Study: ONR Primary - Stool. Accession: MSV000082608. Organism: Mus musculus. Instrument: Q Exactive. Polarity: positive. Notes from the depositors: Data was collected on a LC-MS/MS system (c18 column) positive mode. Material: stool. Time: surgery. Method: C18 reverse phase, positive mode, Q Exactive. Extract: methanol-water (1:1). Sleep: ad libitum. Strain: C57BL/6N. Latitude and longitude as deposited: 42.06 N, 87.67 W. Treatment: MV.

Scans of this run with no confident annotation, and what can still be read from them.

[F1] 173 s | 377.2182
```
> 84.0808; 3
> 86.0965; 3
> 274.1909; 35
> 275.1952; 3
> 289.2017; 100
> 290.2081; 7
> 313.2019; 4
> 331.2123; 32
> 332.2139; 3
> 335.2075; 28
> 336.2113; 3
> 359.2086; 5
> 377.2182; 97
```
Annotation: Neutral losses: C2H2O to 335.2075, CH2O2 to 331.2123. Tentative formulas, best first: C19H29N4O4+ (85% of fragment height). Top candidate: [M+H]+ of C19H28N4O4. Under C19H29N4O4+: fragments: 359.2086 C19H27N4O3+, 335.2075 C17H27N4O3+, 331.2123 C18H27N4O2+, 313.2019 C18H25N4O+, 289.2017 C16H25N4O+, 274.1909 C16H24N3O+.

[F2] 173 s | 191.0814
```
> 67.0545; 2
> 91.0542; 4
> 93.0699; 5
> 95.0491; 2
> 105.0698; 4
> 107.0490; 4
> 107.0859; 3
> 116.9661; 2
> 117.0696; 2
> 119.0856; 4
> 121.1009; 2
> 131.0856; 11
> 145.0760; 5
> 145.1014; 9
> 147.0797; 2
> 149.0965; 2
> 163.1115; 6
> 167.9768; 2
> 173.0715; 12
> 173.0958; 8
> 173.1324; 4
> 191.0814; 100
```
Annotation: Best ion formula, uncertain: C10H11N2O2+. Possibly formed in the source.

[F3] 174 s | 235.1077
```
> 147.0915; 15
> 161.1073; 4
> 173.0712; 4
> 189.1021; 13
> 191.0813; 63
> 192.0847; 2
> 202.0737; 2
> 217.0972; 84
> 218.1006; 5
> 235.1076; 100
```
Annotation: Tentatively 4-(2-hydroxyethyl)-6,7-dimethyl-1H-quinoxaline-2,3-dione, Cc1cc2[nH]c(=O)c(=O)n(CCO)c2cc1C (C12H14N2O3, [M+H]+).
Ranked candidates for C12H14N2O3 [M+H]+: 4-(2-hydroxyethyl)-6,7-dimethyl-1H-quinoxaline-2,3-dione, Cc1cc2[nH]c(=O)c(=O)n(CCO)c2cc1C (56%); none of these (44%)
Annotated peaks: m/z 235.1076 C12H15N2O3+ (precursor); m/z 217.0972 C12H13N2O2+ (loss of H2O); m/z 191.0813 C10H11N2O2+ (loss of C2H4O); m/z 189.1021 C11H13N2O+ (loss of CH2O2); m/z 173.0712 C10H9N2O+ (loss of C2H6O2); m/z 161.1073 C10H13N2+ (loss of C2H2O3); m/z 147.0915 C9H11N2+ (loss of C3H4O3)

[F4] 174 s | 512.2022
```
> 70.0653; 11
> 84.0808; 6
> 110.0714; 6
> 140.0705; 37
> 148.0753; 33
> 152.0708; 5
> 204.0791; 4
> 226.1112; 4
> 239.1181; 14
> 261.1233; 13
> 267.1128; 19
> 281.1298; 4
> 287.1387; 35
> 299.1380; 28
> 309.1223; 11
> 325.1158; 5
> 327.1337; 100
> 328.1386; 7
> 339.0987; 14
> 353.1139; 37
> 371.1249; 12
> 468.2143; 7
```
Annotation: Best ion formula, uncertain: C26H30N3O8+.
Annotated peaks: m/z 468.2143 C25H30N3O6+ (loss of CO2); m/z 371.1249 C19H19N2O6+ (loss of C7H11NO2); m/z 353.1139 C19H17N2O5+ (loss of C7H13NO3); m/z 339.0987 C18H15N2O5+ (loss of C8H15NO3); m/z 327.1337 C18H19N2O4+ (loss of C8H11NO4); m/z 309.1223 C18H17N2O3+; m/z 299.1380 C17H19N2O3+; m/z 287.1387 C16H19N2O3+; m/z 267.1128 C16H15N2O2+; m/z 261.1233 C14H17N2O3+; m/z 239.1181 C15H15N2O+; m/z 152.0708 C8H10NO2+; m/z 148.0753 C9H10NO+; m/z 140.0705 C7H10NO2+; m/z 110.0714 C5H8N3+; m/z 84.0808 C5H10N+; m/z 70.0653 C4H8N+

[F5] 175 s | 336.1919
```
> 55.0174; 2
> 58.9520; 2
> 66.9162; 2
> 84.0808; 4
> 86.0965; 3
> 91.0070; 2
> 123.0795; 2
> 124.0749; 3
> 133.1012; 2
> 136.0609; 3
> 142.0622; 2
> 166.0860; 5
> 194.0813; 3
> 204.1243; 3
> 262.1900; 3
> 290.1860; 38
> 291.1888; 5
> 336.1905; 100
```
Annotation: Ion C17H26N3O4+, likely [M+H]+ of C17H25N3O4; structure open. A better scan would help confirm this.
Ranked candidates for C17H25N3O4 [M+H]+: Ile-Gly-Phe, CCC(C)C(N)C(=O)NCC(=O)NC(Cc1ccccc1)C(=O)O (48%); Leu-Gly-Phe, CC(C)CC(N)C(=O)NCC(=O)NC(Cc1ccccc1)C(=O)O (12%); none of these (40%)
Annotated peaks: m/z 336.1905 C17H26N3O4+ (precursor); m/z 290.1860 C16H24N3O2+ (loss of CH2O2); m/z 194.0813 C10H12NO3+ (loss of C7H14N2O); m/z 166.0860 C9H12NO2+ (loss of C8H14N2O2); m/z 136.0609 C4H10NO4+; m/z 133.1012 C10H13+; m/z 124.0749 C7H10NO+; m/z 123.0795 C8H11O+; m/z 86.0965 C5H12N+; m/z 84.0808 C5H10N+; m/z 55.0174 C3H3O+

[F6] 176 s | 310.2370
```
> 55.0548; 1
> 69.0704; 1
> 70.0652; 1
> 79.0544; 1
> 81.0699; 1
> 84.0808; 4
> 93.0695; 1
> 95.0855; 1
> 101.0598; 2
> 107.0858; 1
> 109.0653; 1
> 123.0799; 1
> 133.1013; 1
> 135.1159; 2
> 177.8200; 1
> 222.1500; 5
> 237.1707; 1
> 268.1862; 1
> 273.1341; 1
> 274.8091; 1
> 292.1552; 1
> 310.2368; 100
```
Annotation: Best ion formula, uncertain: C18H32NO3+.
Annotated peaks: m/z 310.2368 C18H32NO3+ (precursor); m/z 135.1159 C10H15+ (loss of C8H17NO3); m/z 133.1013 C10H13+ (loss of C8H19NO3); m/z 123.0799 C8H11O+ (loss of C10H21NO2); m/z 109.0653 C7H9O+; m/z 107.0858 C8H11+; m/z 101.0598 C5H9O2+; m/z 95.0855 C7H11+; m/z 93.0695 C7H9+; m/z 84.0808 C5H10N+; m/z 81.0699 C6H9+; m/z 79.0544 C6H7+; m/z 70.0652 C4H8N+; m/z 69.0704 C5H9+; m/z 55.0548 C4H7+

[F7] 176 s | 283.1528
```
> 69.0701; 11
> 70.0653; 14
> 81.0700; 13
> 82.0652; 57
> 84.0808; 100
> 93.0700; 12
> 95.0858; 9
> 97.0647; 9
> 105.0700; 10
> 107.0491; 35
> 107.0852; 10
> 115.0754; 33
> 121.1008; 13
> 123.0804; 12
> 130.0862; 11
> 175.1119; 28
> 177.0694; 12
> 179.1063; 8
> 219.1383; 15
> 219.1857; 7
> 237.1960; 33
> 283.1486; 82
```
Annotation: Neutral losses: C6H10O5 to 121.1008. By mass alone: 130.0862 C6H12NO2+, 123.0804 C8H11O+, 121.1008 C9H13+, 115.0754 C6H11O2+, 107.0852 C8H11+, 107.0491 C7H7O+, 105.0700 C8H9+, 97.0647 C6H9O+, 95.0858 C7H11+, 93.0700 C7H9+, 84.0808 C5H10N+, 82.0652 C5H8N+, 81.0700 C6H9+, 70.0653 C4H8N+, 69.0701 C5H9+. Often a marker: 84.0808 (lysine or pipecolate immonium); isomers are possible.

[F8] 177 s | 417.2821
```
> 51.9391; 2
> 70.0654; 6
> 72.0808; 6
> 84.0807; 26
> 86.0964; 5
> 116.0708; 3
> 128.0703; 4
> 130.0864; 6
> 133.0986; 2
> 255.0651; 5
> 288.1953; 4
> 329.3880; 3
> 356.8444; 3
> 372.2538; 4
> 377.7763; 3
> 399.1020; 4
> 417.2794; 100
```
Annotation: By mass alone: 130.0864 C6H12NO2+, 128.0703 C6H10NO2+, 116.0708 C5H10NO2+, 86.0964 C5H12N+, 84.0807 C5H10N+, 72.0808 C4H10N+, 70.0654 C4H8N+. Often a marker: 86.0964 (leucine or isoleucine immonium), 84.0807 (lysine or pipecolate immonium), 70.0654 (proline immonium); isomers are possible.

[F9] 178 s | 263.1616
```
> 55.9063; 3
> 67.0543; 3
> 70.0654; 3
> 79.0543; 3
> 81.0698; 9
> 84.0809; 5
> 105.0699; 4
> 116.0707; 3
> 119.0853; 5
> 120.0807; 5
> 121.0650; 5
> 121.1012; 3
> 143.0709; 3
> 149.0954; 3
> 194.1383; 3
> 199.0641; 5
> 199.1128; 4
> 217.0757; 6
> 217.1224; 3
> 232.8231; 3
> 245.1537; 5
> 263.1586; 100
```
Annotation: By mass alone: 143.0709 C7H11O3+, 121.1012 C9H13+, 116.0707 C5H10NO2+, 84.0809 C5H10N+, 81.0698 C6H9+, 79.0543 C6H7+, 70.0654 C4H8N+, 67.0543 C5H7+. Often a marker: 84.0809 (lysine or pipecolate immonium), 70.0654 (proline immonium); isomers are possible.

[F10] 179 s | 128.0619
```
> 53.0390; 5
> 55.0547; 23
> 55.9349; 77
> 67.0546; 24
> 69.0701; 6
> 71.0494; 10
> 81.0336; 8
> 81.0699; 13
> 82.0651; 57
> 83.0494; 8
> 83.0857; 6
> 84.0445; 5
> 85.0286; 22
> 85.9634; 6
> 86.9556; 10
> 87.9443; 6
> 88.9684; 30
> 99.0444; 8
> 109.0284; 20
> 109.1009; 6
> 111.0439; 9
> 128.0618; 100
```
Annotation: Reads as inorganic or metal-containing ion. A better scan would help confirm this.

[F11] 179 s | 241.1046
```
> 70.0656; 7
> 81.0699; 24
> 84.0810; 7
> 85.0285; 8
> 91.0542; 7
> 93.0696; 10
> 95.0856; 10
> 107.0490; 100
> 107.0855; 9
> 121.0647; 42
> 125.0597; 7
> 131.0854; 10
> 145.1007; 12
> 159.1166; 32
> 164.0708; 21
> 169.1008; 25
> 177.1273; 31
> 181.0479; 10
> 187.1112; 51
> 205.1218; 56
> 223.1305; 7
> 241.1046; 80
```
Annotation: Best ion formula, uncertain: C10H18NaO5+. This ion alone may not settle the call.

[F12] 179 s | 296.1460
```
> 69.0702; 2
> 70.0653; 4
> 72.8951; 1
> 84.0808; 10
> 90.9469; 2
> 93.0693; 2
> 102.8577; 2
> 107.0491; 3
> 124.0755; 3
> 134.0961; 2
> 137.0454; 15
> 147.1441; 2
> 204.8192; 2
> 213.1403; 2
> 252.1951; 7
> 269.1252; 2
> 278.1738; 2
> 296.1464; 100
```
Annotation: Best ion formula, uncertain: C19H22NS+. A better scan would help confirm this.

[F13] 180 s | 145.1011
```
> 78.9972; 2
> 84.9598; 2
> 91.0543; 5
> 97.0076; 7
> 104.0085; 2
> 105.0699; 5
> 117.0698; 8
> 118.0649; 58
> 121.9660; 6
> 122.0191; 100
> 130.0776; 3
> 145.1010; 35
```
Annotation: Ion formula C11H13+; adduct and structure open. A better scan would help confirm this. Much of the strong signal is not assigned to this ion.

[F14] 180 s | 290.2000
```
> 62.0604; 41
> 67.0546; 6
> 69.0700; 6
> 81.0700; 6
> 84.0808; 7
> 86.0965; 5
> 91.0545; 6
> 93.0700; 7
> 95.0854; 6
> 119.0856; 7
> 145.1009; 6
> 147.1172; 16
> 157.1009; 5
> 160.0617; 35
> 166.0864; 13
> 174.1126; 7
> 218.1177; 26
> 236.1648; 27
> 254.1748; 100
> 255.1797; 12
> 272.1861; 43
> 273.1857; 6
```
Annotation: By mass alone: 95.0854 C7H11+, 86.0965 C5H12N+, 84.0808 C5H10N+, 81.0700 C6H9+, 69.0700 C5H9+, 67.0546 C5H7+, 62.0604 C2H8NO+.

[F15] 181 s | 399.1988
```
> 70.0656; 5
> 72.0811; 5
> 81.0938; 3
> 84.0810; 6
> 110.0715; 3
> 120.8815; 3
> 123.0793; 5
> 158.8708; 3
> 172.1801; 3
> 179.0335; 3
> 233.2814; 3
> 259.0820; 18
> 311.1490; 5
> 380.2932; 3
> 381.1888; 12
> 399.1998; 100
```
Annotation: Neutral losses: H2O to 381.1888. By mass alone: 172.1801 C9H22N3+, 110.0715 C5H8N3+, 84.0810 C5H10N+, 72.0811 C4H10N+, 70.0656 C4H8N+. Often a marker: 110.0715 (histidine immonium), 84.0810 (lysine or pipecolate immonium), 70.0656 (proline immonium); isomers are possible.

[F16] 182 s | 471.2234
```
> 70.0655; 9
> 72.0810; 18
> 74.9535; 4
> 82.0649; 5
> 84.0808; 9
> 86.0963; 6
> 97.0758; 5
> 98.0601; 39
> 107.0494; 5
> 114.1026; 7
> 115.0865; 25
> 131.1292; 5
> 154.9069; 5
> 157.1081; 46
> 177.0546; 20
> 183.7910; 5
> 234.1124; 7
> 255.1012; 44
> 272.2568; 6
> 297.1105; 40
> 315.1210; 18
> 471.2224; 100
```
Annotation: By mass alone: 157.1081 C6H13N4O+, 131.1292 C5H15N4+, 115.0865 C5H11N2O+, 114.1026 C5H12N3+, 107.0494 C7H7O+, 98.0601 C5H8NO+, 97.0758 C5H9N2+, 86.0963 C5H12N+, 84.0808 C5H10N+, 82.0649 C5H8N+, 72.0810 C4H10N+, 70.0655 C4H8N+. Often a marker: 84.0808 (lysine or pipecolate immonium), 70.0655 (proline immonium); isomers are possible. Tentative formulas, best first: C24H31N4O6+ (90% of fragment height).

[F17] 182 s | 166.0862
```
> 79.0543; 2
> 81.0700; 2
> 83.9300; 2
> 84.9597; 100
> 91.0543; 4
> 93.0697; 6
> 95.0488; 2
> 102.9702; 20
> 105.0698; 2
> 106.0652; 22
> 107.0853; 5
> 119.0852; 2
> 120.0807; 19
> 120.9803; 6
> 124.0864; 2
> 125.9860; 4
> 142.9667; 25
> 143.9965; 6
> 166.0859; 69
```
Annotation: Ion C9H12NO2+, likely [M+H]+ of C9H11NO2; structure open. Much of the strong signal is not assigned to this ion.

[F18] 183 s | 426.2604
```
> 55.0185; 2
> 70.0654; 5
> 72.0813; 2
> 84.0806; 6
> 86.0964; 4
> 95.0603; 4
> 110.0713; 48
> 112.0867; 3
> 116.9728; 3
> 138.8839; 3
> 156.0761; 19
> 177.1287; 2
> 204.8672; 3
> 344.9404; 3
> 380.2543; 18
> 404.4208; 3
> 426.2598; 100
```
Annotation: Neutral losses: CH2O2 to 380.2543. By mass alone: 156.0761 C6H10N3O2+, 112.0867 C5H10N3+, 110.0713 C5H8N3+, 95.0603 C5H7N2+, 86.0964 C5H12N+, 84.0806 C5H10N+, 72.0813 C4H10N+, 70.0654 C4H8N+. Often a marker: 110.0713 (histidine immonium); isomers are possible. Tentative formulas, best first: C21H36N3O6+ (71% of fragment height).

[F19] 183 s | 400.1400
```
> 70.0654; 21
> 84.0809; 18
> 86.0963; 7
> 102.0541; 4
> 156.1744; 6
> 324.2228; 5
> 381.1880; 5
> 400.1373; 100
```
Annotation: By mass alone: 156.1744 C10H22N+, 86.0963 C5H12N+, 84.0809 C5H10N+, 70.0654 C4H8N+. Often a marker: 86.0963 (leucine or isoleucine immonium), 84.0809 (lysine or pipecolate immonium), 70.0654 (proline immonium); isomers are possible. Tentative formulas, best first: C21H22NO7+ (68% of fragment height).

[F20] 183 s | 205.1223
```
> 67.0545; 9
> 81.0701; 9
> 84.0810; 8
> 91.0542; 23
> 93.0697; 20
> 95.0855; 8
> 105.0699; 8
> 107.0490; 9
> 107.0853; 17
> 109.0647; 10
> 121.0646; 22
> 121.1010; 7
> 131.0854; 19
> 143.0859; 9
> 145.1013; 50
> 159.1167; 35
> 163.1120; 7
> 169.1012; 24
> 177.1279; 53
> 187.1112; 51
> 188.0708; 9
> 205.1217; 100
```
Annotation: Neutral losses: H2O to 187.1112, CO to 177.1279, CH2O2 to 159.1167, C2H4O2 to 145.1013. By mass alone: 163.1120 C11H15O+, 159.1167 C12H15+, 145.1013 C11H13+, 143.0859 C11H11+, 131.0854 C10H11+, 121.1010 C9H13+, 121.0646 C8H9O+, 109.0647 C7H9O+, 107.0853 C8H11+, 107.0490 C7H7O+, 105.0699 C8H9+, 95.0855 C7H11+, 93.0697 C7H9+, 91.0542 C7H7+, 84.0810 C5H10N+, 81.0701 C6H9+, 67.0545 C5H7+. Often a marker: 91.0542 (benzyl or tropylium); isomers are possible.

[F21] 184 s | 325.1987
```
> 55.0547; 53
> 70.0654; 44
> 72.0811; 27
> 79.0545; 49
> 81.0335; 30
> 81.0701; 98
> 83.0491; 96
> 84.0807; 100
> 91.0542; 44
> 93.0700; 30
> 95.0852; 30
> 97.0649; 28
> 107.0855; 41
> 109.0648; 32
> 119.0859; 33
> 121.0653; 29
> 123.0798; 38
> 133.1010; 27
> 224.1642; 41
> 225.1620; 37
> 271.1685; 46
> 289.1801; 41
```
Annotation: By mass alone: 133.1010 C10H13+, 121.0653 C8H9O+, 119.0859 C9H11+, 109.0648 C7H9O+, 107.0855 C8H11+, 97.0649 C6H9O+, 95.0852 C7H11+, 93.0700 C7H9+, 91.0542 C7H7+, 84.0807 C5H10N+, 83.0491 C5H7O+, 81.0701 C6H9+, 81.0335 C5H5O+, 79.0545 C6H7+, 72.0811 C4H10N+, 70.0654 C4H8N+, 55.0547 C4H7+. Often a marker: 91.0542 (benzyl or tropylium), 84.0807 (lysine or pipecolate immonium), 70.0654 (proline immonium); isomers are possible.

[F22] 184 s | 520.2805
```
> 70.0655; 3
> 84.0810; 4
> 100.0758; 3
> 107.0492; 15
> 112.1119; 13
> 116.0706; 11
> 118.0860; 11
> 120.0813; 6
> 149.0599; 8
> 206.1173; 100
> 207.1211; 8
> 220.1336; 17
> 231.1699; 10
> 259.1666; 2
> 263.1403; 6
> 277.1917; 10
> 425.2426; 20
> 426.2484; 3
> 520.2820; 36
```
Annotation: Best ion formula, uncertain: C30H38N3O5+. A better scan would help confirm this.
Annotated peaks: m/z 520.2820 C30H38N3O5+ (precursor); m/z 425.2426 C25H33N2O4+ (loss of C5H5NO); m/z 277.1917 C16H25N2O2+; m/z 231.1699 C11H23N2O3+; m/z 220.1336 C13H18NO2+; m/z 206.1173 C12H16NO2+; m/z 149.0599 C9H9O2+; m/z 120.0813 C8H10N+; m/z 118.0860 C5H12NO2+; m/z 116.0706 C5H10NO2+; m/z 112.1119 C7H14N+; m/z 107.0492 C7H7O+
